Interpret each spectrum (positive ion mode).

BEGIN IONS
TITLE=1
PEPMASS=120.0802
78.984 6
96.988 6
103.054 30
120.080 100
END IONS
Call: Composition C8H10N+; not identified further. A better scan would help confirm this. RT 0.7 min.
Peak assignments: 120.080 C8H10N+ (precursor) | 103.054 C8H7+

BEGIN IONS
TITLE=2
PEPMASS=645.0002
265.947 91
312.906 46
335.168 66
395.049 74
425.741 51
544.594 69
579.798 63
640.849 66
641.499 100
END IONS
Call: Likely inorganic or metal-containing ion. RT 1.2 min.

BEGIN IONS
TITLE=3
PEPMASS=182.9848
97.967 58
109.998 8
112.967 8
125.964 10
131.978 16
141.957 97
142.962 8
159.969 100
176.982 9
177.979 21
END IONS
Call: Likely inorganic or metal-containing ion. RT 1.6 min.

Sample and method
Species: Homo sapiens
Mass spectrometer: maXis impact HD
Preparation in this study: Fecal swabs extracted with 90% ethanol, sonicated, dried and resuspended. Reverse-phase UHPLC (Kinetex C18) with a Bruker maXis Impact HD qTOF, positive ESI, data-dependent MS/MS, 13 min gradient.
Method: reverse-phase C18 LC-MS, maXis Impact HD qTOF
Material: stool (fecal swab)
Extract: 90% ethanol-water
Data set: American Gut Phase 1 - Metabolomics
